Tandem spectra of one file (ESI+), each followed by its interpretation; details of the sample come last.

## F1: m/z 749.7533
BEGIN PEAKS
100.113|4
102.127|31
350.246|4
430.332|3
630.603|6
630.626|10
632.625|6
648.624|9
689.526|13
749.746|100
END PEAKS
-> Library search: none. No formula scored well. Small ions: 102.127 C6H16N+, 100.113 C6H14N+. tR 511 s.

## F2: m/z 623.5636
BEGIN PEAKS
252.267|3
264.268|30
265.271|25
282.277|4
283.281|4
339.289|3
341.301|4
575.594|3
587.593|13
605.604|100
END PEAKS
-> Ion formula probably C39H75O5+. Much of the strong signal is not assigned to this ion. tR 507 s.

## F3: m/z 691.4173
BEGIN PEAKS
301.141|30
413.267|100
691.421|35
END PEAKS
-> Ion formula probably C40H60NaO8+. tR 531 s.

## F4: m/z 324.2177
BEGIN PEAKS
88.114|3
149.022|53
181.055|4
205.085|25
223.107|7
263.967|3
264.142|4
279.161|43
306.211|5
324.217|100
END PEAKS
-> Composition C18H30NO4+; not identified further. A better scan would help confirm this. tR 525 s.

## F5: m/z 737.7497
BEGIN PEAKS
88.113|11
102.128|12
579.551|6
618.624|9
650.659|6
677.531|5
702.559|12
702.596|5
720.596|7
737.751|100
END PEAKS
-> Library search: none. No formula scored well. Small ions: 102.128 C6H16N+. tR 521 s.

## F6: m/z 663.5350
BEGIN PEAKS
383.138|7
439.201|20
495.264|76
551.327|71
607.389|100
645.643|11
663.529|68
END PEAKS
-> Ion formula probably C39H76KO5+. This ion alone may not settle the call. tR 531 s.

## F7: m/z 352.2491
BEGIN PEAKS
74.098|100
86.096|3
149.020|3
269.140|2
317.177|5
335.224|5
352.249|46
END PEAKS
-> Ion formula probably C20H34NO4+. A better scan would help confirm this. tR 528 s.

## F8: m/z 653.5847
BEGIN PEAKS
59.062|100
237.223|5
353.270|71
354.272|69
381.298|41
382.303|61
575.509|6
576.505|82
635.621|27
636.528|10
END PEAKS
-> Composition C42H78NaO3+; not identified further. This ion alone may not settle the call. tR 477 s.

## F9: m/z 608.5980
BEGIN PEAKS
224.239|3
236.237|33 C16H30N+
250.253|6 C17H32N+
254.248|5 C16H32NO+
572.581|6
590.587|100 C39H76NO2+
608.601|26 precursor
END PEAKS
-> Tentatively the lipid Cer 39:1;O2 (C39H77NO3, [M+H]+). tR 498 s.

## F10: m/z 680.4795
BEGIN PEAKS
439.203|4 C26H32O4P+
495.266|19 C30H40O4P+
551.328|23 C34H48O4P+
607.393|34 C38H56O4P+
663.455|100 C42H64O4P+
680.481|15 precursor
END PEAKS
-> Likely Tris(2,4-di-tert-butylphenyl)phosphate, CC(C)(C)c1ccc(OP(=O)(Oc2ccc(C(C)(C)C)cc2C(C)(C)C)Oc2ccc(C(C)(C)C)cc2C(C)(C)C)c(C(C)(C)C)c1 (C42H63O4P, [M+NH4]+). Class: Organic phosphoric acids and derivatives. tR 475 s.
Candidates for C42H63O4P [M+NH4]+, with the chance of each: Tris(2,4-di-tert-butylphenyl)phosphate, CC(C)(C)c1ccc(OP(=O)(Oc2ccc(C(C)(C)C)cc2C(C)(C)C)Oc2ccc(C(C)(C)C)cc2C(C)(C)C)c(C(C)(C)C)c1 (73%); tris(3,5-ditert-butylphenyl) phosphate, CC(C)(C)c1cc(OP(=O)(Oc2cc(C(C)(C)C)cc(C(C)(C)C)c2)Oc2cc(C(C)(C)C)cc(C(C)(C)C)c2)cc(C(C)(C)C)c1 (4%); none of these (23%)

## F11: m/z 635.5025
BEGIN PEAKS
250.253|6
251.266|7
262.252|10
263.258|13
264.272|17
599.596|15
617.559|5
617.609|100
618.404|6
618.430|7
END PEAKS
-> Ion formula probably C37H72KO5+. This ion alone may not settle the call. tR 506 s.

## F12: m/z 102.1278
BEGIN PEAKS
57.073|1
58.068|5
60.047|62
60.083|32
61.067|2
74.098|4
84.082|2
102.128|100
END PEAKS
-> Ion formula probably C6H16N+. tR 530 s.

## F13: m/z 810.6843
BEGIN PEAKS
184.072|9
252.268|2
264.268|22 C18H34N+
282.278|2
612.606|12 C42H78NO+
614.621|3
630.617|47 C42H80NO2+
648.630|7 C42H82NO3+
792.673|100 C48H90NO7+
810.678|49 precursor
END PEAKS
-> Tentatively the lipid HexCer 42:2;O2 (C48H91NO8, [M+H]+). tR 478 s.

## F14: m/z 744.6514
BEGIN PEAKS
197.080|20 C10H13O4+
311.294|9 C20H39O2+
339.288|13 C21H39O3+
371.332|5 C26H43O+
445.365|13 C29H49O3+
603.531|100 C39H71O4+
709.615|51 C47H81O4+
727.573|23
727.622|52 C47H83O5+
744.648|85 precursor
END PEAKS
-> Ion C47H86NO5+, likely [M+NH4]+ of C47H82O5; structure open. tR 532 s.

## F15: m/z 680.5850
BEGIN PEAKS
59.063|2
265.251|5 C18H33O+
381.298|100 C23H41O4+
495.265|5
551.328|6
603.534|39 C39H71O4+
607.390|9
663.452|27
663.555|4 C41H75O6+
680.581|75 precursor
END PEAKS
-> Ion formula probably C41H78NO6+. tR 508 s.

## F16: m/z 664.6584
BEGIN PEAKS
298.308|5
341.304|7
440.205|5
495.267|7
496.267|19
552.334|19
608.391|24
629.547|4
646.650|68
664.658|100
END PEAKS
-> Ion formula probably C43H86NO3+. A better scan would help confirm this. tR 526 s.

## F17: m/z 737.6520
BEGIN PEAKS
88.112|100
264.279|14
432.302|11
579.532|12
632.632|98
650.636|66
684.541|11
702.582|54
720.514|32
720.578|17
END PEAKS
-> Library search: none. No formula scored well. Small ions: 88.112 C5H14N+. tR 531 s.

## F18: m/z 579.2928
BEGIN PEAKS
301.141|100 C16H22NaO4+
579.292|18 precursor
END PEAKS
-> Ion formula probably C32H44NaO8+. A better scan would help confirm this. tR 515 s.

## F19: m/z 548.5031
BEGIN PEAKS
107.049|14 C7H7O+
149.059|31 C9H9O2+
163.111|4
167.070|16 C9H11O3+
205.123|2
219.175|3
419.351|73 C27H47O3+
475.413|100 C31H55O3+
531.478|13 C35H63O3+
548.503|78 precursor
END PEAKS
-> Likely Irganox 1076, CCCCCCCCCCCCCCCCCCOC(=O)CCc1cc(C(C)(C)C)c(O)c(C(C)(C)C)c1 or a close isomer (C35H62O3, [M+NH4]+). Class: Fatty Acyls. tR 492 s.
Candidates for C35H62O3 [M+NH4]+, with the chance of each: Irganox 1076, CCCCCCCCCCCCCCCCCCOC(=O)CCc1cc(C(C)(C)C)c(O)c(C(C)(C)C)c1 (77%); octadecyl 3-(2,3-ditert-butyl-4-hydroxyphenyl)propanoate, CCCCCCCCCCCCCCCCCCOC(=O)CCc1ccc(O)c(C(C)(C)C)c1C(C)(C)C (3%); none of these (20%)

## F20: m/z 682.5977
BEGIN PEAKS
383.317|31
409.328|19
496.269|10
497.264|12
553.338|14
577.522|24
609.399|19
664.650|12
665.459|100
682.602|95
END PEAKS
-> Composition C41H80NO6+; not identified further. A better scan would help confirm this. tR 534 s.

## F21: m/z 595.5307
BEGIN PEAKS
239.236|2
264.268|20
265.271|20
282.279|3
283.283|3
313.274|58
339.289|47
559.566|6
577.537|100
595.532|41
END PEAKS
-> Ion formula probably C37H71O5+. A better scan would help confirm this. tR 477 s.

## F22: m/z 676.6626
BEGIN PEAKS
264.267|20 C18H34N+
282.279|3
292.298|12 C20H38N+
628.639|3
640.641|10 C44H82NO+
658.651|100 C44H84NO2+
676.659|41 precursor
END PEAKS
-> Tentatively the lipid Cer 44:2;O2 (C44H85NO3, [M+H]+). tR 536 s.

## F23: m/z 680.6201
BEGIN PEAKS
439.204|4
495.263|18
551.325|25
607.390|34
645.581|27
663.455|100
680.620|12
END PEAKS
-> Composition C42H82NO5+; not identified further. A better scan would help confirm this. Much of the strong signal is not assigned to this ion. tR 526 s.

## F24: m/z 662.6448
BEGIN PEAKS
264.268|16 C18H34N+
278.283|23 C19H36N+
282.278|2
296.293|4
614.619|2
626.623|11 C43H80NO+
644.633|100 C43H82NO2+
662.643|37 precursor
END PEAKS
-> Tentatively the lipid Cer 43:2;O2 (C43H83NO3, [M+H]+). tR 518 s.

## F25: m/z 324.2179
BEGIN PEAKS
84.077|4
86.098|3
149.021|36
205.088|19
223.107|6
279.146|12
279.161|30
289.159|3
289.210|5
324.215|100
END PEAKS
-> Ion formula probably C18H30NO4+. This spectrum alone may not be enough to confirm it. tR 471 s.

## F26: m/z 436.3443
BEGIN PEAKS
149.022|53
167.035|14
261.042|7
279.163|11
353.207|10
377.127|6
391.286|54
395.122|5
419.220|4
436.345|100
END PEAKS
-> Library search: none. No formula scored well. Mass differences fit C2H7N to 391.286. tR 515 s.

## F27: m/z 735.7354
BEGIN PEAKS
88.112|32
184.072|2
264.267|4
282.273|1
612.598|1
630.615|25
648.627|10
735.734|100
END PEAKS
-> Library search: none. Formula candidates: C47H95N2O3+ 0.26. Small ions: 88.112 C5H14N+. tR 509 s.

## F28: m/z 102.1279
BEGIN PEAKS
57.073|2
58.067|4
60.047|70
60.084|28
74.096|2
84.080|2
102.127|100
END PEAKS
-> Ion formula probably C6H16N+. tR 499 s.

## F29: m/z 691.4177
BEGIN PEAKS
301.140|31 C16H22NaO4+
318.287|8
339.289|35 C21H39O3+
340.292|31
391.319|27
392.324|32
413.266|100
656.567|91
674.578|80
691.414|38 precursor
END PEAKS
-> Ion formula probably C40H60NaO8+. A better scan would help confirm this. tR 499 s.
Candidates for C40H60O8 [M+Na]+, with the chance of each: CCC(C)C(=O)c1c(O)c(CC=C(C)C)c(O)c(C(CCCCC(C)C)c2c(O)c(CC=C(C)C)c(O)c(C(O)C(C)CC)c2O)c1O (in silico) (11%); none of these (89%)

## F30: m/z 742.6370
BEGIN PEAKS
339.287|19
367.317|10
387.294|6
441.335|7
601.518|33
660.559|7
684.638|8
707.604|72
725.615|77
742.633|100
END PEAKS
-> Ion formula probably C47H84NO5+. A better scan would help confirm this. tR 516 s.

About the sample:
Source: Homo sapiens
Strain: HuH-7_Lok
Dose: 200 µM oleate for 24 h
Genotype: PNPLA3 I148M variant overexpression
Treatment: BSA-oleate
Material: HuH-7_Lok liver cell line cells
Medium: delipidated serum DMEM
Title: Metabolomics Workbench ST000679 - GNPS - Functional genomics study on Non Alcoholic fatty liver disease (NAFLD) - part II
